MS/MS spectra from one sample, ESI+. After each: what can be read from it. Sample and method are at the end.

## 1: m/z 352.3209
m/z 55.018 intensidad 96 = C3H3O+
m/z 55.055 intensidad 211 = C4H7+
m/z 57.070 intensidad 253 = C4H9+
m/z 67.055 intensidad 669 = C5H7+
m/z 69.070 intensidad 309 = C5H9+
m/z 71.086 intensidad 178 = C5H11+
m/z 79.055 intensidad 114 = C6H7+
m/z 81.070 intensidad 999 = C6H9+
m/z 83.049 intensidad 50 = C5H7O+
m/z 83.086 intensidad 216 = C6H11+
m/z 91.055 intensidad 46 = C7H7+
m/z 93.070 intensidad 141 = C7H9+
m/z 95.086 intensidad 954 = C7H11+
m/z 97.065 intensidad 45 = C6H9O+
m/z 97.101 intensidad 108 = C7H13+
m/z 105.070 intensidad 55 = C8H9+
m/z 107.086 intensidad 106 = C8H11+
m/z 109.101 intensidad 422 = C8H13+
m/z 119.086 intensidad 56 = C9H11+
m/z 121.101 intensidad 135 = C9H13+
m/z 123.117 intensidad 253 = C9H15+
m/z 131.086 intensidad 45 = C10H11+
m/z 133.101 intensidad 51 = C10H13+
m/z 135.117 intensidad 95 = C10H15+
m/z 137.133 intensidad 125 = C10H17+
m/z 141.128 intensidad 82 = C9H17O+
m/z 147.117 intensidad 48 = C11H15+
m/z 149.132 intensidad 56 = C11H17+
m/z 151.148 intensidad 50 = C11H19+
m/z 161.133 intensidad 83 = C12H17+
m/z 173.134 intensidad 44 = C13H17+
m/z 195.176 intensidad 43 = C13H23O+
m/z 299.276 intensidad 43 = C22H35+ (2 H2O + NH3 lost)
m/z 317.284 intensidad 88 = C22H37O+ (H2O + NH3 lost)
m/z 335.295 intensidad 722 = C22H39O2+ (NH3 lost)
m/z 352.322 intensidad 160 = precursor
Which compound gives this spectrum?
A weak lead: FA 22:3, C22H38O2, [M+NH4]+. (p = 0.51). Retention 591 s.

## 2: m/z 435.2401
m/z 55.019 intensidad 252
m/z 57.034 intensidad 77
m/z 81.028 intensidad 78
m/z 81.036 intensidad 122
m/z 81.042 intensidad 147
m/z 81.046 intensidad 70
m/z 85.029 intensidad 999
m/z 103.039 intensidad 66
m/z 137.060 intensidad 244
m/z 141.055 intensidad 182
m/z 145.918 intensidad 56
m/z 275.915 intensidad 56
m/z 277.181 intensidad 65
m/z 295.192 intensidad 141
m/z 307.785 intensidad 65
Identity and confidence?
Fragments with one fitting formula: 141.055 C7H9O3+, 103.039 C4H7O3+, 85.029 C4H5O2+, 57.034 C3H5O+, 55.019 C3H3O+. Formula candidates: C24H35O7+ (score 0.12, explains 64%). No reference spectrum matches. Retention 544 s.

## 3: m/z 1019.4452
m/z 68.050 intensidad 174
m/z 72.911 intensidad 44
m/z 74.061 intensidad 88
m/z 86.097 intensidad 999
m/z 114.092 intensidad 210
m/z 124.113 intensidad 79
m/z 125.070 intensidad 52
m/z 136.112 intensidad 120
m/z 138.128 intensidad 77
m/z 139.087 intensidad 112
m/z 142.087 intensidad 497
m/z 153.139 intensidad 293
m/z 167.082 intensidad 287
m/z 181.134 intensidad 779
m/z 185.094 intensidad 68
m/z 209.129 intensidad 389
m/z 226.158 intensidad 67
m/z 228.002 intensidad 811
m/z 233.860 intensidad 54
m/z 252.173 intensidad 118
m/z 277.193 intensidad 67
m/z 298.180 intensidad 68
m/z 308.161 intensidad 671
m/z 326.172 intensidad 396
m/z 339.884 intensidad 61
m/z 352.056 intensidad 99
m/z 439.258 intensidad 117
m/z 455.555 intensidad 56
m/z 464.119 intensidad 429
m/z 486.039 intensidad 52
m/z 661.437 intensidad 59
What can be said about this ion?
Fragments with one fitting formula: 153.139 C9H17N2+, 142.087 C7H12NO2+, 139.087 C7H11N2O+, 138.128 C9H16N+, 136.112 C9H14N+, 124.113 C8H14N+, 114.092 C6H12NO+, 86.097 C5H12N+, 74.061 C3H8NO+, 68.050 C4H6N+. Often a marker: 86.097 (leucine or isoleucine immonium); isomers are possible. No formula scored well. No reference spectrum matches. Retention 353 s.

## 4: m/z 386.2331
m/z 67.055 intensidad 56 = C5H7+
m/z 69.071 intensidad 144 = C5H9+
m/z 81.070 intensidad 63 = C6H9+
m/z 95.086 intensidad 76 = C7H11+
m/z 109.101 intensidad 142 = C8H13+
m/z 131.087 intensidad 66 = C10H11+
m/z 143.086 intensidad 59 = C11H11+
m/z 148.076 intensidad 999 = C9H10NO+
m/z 150.092 intensidad 94 = C9H12NO+
m/z 174.093 intensidad 99 = C11H12NO+
m/z 194.082 intensidad 108 = C10H12NO3+
m/z 214.125 intensidad 163
m/z 274.059 intensidad 59
m/z 280.170 intensidad 111 = C19H22NO+
m/z 322.219 intensidad 173
m/z 340.229 intensidad 139 = C22H30NO2+ (CH2O2 lost)
m/z 386.236 intensidad 249 = precursor
Annotation?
Tentative composition C23H32NO4+. (p = 0.79). Retention 552 s.
Possible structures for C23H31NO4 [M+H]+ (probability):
- CC=C1CC2CCC3c4c(cccc4OC)NC3C2CC1C(CO)C(=O)OC 0.21
- something else 0.79

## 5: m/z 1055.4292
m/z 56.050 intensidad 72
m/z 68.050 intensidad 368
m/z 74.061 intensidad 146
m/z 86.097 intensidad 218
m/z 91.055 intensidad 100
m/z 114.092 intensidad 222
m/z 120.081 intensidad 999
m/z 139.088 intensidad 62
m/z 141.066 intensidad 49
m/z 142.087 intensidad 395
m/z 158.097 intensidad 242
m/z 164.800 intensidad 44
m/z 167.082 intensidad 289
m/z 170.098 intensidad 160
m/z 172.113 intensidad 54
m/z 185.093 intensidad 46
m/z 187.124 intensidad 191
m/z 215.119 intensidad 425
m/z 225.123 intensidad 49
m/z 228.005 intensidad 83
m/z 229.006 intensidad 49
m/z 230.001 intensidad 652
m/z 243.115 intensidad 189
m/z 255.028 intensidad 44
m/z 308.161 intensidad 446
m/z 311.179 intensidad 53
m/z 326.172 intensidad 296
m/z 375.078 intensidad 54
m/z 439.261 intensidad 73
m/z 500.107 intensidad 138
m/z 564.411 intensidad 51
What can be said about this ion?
Fragments with one fitting formula: 172.113 C12H14N+, 170.098 C12H12N+, 158.097 C11H12N+, 139.088 C7H11N2O+, 120.081 C8H10N+, 91.055 C7H7+, 86.097 C5H12N+, 74.061 C3H8NO+, 68.050 C4H6N+, 56.050 C3H6N+. Often a marker: 120.081 (phenylalanine immonium), 86.097 (leucine or isoleucine immonium); isomers are possible. No formula scored well. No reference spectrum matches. Retention 371 s.

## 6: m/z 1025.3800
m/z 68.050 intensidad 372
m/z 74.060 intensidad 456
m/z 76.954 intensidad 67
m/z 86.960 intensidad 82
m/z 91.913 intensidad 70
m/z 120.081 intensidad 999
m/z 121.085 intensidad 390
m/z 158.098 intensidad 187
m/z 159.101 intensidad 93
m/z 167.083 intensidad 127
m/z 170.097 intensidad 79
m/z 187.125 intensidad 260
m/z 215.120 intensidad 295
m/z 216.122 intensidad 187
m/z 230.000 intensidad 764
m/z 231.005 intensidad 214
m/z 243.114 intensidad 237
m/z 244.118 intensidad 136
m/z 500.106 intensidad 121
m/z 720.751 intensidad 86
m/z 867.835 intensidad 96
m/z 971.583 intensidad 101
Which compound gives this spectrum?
Fragments with one fitting formula: 170.097 C12H12N+, 120.081 C8H10N+, 74.060 C3H8NO+, 68.050 C4H6N+. Often a marker: 120.081 (phenylalanine immonium); isomers are possible. No formula scored well. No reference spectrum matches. Retention 304 s.

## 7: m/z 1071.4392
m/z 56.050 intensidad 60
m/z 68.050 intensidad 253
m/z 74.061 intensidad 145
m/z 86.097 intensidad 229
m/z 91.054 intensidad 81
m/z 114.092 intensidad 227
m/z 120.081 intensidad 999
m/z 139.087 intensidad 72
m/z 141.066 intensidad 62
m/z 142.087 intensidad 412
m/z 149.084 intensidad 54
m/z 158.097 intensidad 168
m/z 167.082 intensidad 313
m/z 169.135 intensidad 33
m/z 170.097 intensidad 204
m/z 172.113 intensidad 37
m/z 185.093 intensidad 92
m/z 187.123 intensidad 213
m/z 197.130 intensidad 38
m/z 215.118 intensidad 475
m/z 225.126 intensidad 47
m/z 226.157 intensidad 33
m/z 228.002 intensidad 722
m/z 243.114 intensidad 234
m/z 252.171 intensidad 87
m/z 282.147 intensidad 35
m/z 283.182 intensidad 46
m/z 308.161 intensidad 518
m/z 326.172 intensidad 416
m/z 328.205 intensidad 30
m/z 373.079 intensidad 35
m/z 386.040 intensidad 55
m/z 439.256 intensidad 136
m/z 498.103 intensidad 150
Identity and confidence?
Fragments with one fitting formula: 170.097 C12H12N+, 158.097 C11H12N+, 141.066 C6H9N2O2+, 120.081 C8H10N+, 91.054 C7H7+, 86.097 C5H12N+, 74.061 C3H8NO+, 68.050 C4H6N+, 56.050 C3H6N+. Often a marker: 120.081 (phenylalanine immonium), 86.097 (leucine or isoleucine immonium); isomers are possible. No formula scored well. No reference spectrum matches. Retention 375 s.

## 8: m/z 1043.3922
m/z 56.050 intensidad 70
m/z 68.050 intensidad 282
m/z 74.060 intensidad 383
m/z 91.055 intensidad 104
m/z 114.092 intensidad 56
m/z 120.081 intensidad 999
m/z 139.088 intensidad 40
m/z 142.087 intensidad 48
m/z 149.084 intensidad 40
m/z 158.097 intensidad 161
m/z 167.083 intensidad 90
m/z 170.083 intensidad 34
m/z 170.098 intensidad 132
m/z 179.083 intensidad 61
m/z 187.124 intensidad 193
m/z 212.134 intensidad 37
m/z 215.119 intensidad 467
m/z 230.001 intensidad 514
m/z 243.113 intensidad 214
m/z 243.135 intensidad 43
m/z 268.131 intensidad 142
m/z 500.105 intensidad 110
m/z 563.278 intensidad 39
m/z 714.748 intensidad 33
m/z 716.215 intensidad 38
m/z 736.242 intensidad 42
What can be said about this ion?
Fragments with one fitting formula: 158.097 C11H12N+, 120.081 C8H10N+, 114.092 C6H12NO+, 91.055 C7H7+, 74.060 C3H8NO+, 68.050 C4H6N+, 56.050 C3H6N+. Often a marker: 120.081 (phenylalanine immonium); isomers are possible. No formula scored well. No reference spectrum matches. Retention 306 s.

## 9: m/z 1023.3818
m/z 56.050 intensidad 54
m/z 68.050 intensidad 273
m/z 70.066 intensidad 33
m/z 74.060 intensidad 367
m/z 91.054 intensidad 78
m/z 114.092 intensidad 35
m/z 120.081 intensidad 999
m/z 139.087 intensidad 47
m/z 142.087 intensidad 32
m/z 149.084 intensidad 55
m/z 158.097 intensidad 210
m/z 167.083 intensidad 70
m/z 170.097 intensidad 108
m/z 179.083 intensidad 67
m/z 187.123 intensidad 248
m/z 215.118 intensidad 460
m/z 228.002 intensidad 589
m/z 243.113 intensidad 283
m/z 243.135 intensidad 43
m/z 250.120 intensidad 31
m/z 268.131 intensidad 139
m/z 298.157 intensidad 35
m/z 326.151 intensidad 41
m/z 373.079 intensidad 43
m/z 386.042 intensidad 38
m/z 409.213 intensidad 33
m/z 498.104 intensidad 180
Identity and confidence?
Fragments with one fitting formula: 170.097 C12H12N+, 158.097 C11H12N+, 120.081 C8H10N+, 91.054 C7H7+, 74.060 C3H8NO+, 68.050 C4H6N+, 56.050 C3H6N+. Often a marker: 120.081 (phenylalanine immonium); isomers are possible. No formula scored well. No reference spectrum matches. Retention 309 s.

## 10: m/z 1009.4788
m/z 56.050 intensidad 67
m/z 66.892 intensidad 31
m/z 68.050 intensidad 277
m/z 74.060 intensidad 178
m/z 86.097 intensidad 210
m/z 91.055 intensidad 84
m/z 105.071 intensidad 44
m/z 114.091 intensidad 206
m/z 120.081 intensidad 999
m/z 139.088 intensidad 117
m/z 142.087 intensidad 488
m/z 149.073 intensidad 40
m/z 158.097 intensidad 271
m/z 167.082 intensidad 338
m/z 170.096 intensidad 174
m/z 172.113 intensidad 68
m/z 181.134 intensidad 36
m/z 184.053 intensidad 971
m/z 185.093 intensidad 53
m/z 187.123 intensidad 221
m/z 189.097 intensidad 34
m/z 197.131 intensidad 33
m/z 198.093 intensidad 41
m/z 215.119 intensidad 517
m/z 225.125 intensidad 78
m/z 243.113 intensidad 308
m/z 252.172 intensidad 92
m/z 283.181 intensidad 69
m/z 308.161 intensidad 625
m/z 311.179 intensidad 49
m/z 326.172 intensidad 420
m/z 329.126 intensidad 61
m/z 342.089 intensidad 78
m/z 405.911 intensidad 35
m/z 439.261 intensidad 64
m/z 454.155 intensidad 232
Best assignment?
Fragments with one fitting formula: 172.113 C12H14N+, 170.096 C12H12N+, 158.097 C11H12N+, 139.088 C7H11N2O+, 120.081 C8H10N+, 91.055 C7H7+, 86.097 C5H12N+, 74.060 C3H8NO+, 68.050 C4H6N+, 56.050 C3H6N+. Often a marker: 120.081 (phenylalanine immonium), 86.097 (leucine or isoleucine immonium); isomers are possible. No formula scored well. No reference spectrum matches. Retention 362 s.

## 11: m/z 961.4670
m/z 68.050 intensidad 160 = C4H6N+
m/z 70.066 intensidad 233 = C4H8N+
m/z 91.055 intensidad 57 = C7H7+
m/z 112.076 intensidad 383 = C6H10NO+
m/z 120.081 intensidad 869 = C8H10N+
m/z 126.861 intensidad 49
m/z 130.087 intensidad 91 = C6H12NO2+
m/z 140.072 intensidad 198 = C7H10NO2+
m/z 150.092 intensidad 999 = C9H12NO+
m/z 153.067 intensidad 58 = C7H9N2O2+
m/z 158.097 intensidad 168 = C11H12N+
m/z 170.097 intensidad 83 = C12H12N+
m/z 187.124 intensidad 168 = C12H15N2+
m/z 195.114 intensidad 115 = C10H15N2O2+
m/z 215.118 intensidad 442 = C13H15N2O+
m/z 241.120 intensidad 200
m/z 243.113 intensidad 354 = C14H15N2O2+
m/z 301.087 intensidad 56
m/z 341.694 intensidad 51
m/z 387.152 intensidad 49
m/z 389.186 intensidad 84
m/z 395.072 intensidad 76
m/z 407.196 intensidad 70
m/z 420.192 intensidad 428
m/z 464.427 intensidad 56
Best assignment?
Tentative composition C48H65N8O13+. (p = 0.50). Retention 188 s.

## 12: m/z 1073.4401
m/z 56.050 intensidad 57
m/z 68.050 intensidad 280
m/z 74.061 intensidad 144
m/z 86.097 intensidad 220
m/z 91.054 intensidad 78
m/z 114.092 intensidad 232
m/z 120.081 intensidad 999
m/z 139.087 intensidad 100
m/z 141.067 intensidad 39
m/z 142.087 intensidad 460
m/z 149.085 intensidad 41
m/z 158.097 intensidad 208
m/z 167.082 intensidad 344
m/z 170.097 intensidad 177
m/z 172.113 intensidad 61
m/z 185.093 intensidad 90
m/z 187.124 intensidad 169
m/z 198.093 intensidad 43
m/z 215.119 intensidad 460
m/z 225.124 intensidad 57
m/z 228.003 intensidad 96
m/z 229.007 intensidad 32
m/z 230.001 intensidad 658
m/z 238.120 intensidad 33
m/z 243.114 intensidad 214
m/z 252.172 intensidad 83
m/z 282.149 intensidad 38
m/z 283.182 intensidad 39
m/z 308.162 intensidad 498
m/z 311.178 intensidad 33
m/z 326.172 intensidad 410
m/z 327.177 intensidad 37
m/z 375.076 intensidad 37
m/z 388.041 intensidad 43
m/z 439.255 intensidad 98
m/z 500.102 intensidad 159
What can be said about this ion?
Fragments with one fitting formula: 172.113 C12H14N+, 170.097 C12H12N+, 158.097 C11H12N+, 120.081 C8H10N+, 91.054 C7H7+, 86.097 C5H12N+, 74.061 C3H8NO+, 68.050 C4H6N+, 56.050 C3H6N+. Often a marker: 120.081 (phenylalanine immonium), 86.097 (leucine or isoleucine immonium); isomers are possible. No formula scored well. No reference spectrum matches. Retention 374 s.

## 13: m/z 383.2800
m/z 67.055 intensidad 58 = C5H7+
m/z 69.070 intensidad 999 = C5H9+
m/z 71.086 intensidad 140 = C5H11+
m/z 77.969 intensidad 52
m/z 81.071 intensidad 77 = C6H9+
m/z 83.086 intensidad 52 = C6H11+
m/z 87.081 intensidad 82 = C5H11O+
m/z 93.071 intensidad 68 = C7H9+
m/z 95.086 intensidad 116 = C7H11+
m/z 101.097 intensidad 495 = C6H13O+
m/z 109.102 intensidad 68 = C8H13+
m/z 129.128 intensidad 80 = C8H17O+
m/z 231.160 intensidad 97 = C12H23O4+
m/z 271.856 intensidad 58
m/z 305.248 intensidad 70 = C20H33O2+ (C2H6O3 lost)
m/z 333.245 intensidad 123
m/z 341.210 intensidad 92
m/z 342.214 intensidad 789
What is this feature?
[M+H]+ of C22H38O5; best candidate, uncertain: misoprostol, CCCCC(C)(O)CC=CC1C(O)CC(=O)C1CCCCCCC(=O)OC. (p = 0.60). Retention 569 s.
Possible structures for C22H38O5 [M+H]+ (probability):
- misoprostol, CCCCC(C)(O)CC=CC1C(O)CC(=O)C1CCCCCCC(=O)OC 0.60
- COC(=O)C1C(CCCCCCCCCCCCCC(C)=O)OC(=O)C1C 0.03
- something else 0.37

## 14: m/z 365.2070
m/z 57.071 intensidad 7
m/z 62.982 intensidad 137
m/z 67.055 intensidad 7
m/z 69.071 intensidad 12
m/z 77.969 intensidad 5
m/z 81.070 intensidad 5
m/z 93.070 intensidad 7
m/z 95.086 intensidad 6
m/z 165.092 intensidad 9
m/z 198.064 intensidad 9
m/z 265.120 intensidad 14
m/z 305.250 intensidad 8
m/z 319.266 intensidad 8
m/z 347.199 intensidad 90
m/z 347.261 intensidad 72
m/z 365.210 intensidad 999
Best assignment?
Fragments with one fitting formula: 165.092 C10H13O2+, 93.070 C7H9+, 69.071 C5H9+. No formula scored well. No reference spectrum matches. Retention 564 s.

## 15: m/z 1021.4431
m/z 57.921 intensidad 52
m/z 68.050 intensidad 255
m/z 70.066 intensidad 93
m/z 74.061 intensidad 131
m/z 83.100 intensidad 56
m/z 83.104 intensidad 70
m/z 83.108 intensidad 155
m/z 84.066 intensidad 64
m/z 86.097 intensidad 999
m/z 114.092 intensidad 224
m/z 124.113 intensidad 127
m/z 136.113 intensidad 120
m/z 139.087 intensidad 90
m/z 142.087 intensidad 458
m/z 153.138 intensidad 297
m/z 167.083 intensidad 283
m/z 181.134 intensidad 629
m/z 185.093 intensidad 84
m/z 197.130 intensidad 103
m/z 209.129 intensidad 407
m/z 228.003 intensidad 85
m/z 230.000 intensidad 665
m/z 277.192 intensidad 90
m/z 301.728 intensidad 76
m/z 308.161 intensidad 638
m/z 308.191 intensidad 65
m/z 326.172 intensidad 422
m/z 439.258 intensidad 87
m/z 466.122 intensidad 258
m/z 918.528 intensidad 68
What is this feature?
Fragments with one fitting formula: 153.138 C9H17N2+, 142.087 C7H12NO2+, 136.113 C9H14N+, 124.113 C8H14N+, 114.092 C6H12NO+, 86.097 C5H12N+, 74.061 C3H8NO+, 70.066 C4H8N+, 68.050 C4H6N+. Often a marker: 86.097 (leucine or isoleucine immonium); isomers are possible. No formula scored well. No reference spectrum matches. Retention 351 s.

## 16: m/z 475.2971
m/z 57.068 intensidad 51
m/z 57.071 intensidad 296 = C4H9+
m/z 85.030 intensidad 64
m/z 91.085 intensidad 63
m/z 167.872 intensidad 63
m/z 168.965 intensidad 65
m/z 189.193 intensidad 64
m/z 251.048 intensidad 886 = C12H12O4P+
m/z 307.110 intensidad 376 = C16H20O4P+
m/z 363.174 intensidad 999 = C20H28O4P+
m/z 419.240 intensidad 133
Annotation?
[M+H]+ of C28H43O4P; best candidate, uncertain: bis(2,4-ditert-butylphenyl) hydrogen phosphate, CC(C)(C)c1ccc(OP(=O)(O)Oc2ccc(C(C)(C)C)cc2C(C)(C)C)c(C(C)(C)C)c1. Class: Organic phosphoric acids and derivatives. (p = 0.57). Retention 598 s.
Possible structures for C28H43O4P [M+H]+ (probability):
- bis(2,4-ditert-butylphenyl) hydrogen phosphate, CC(C)(C)c1ccc(OP(=O)(O)Oc2ccc(C(C)(C)C)cc2C(C)(C)C)c(C(C)(C)C)c1 0.57
- something else 0.43

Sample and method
Organism or sample type: Cyanobacteria
Mass spectrometer: Q Exactive
Sample: method: Q Exactive positive, data-dependent top 5
Study: Cyanobacteria 2286 metabolomics on Q Exactive
Tags: Cyanobacteria
Accession: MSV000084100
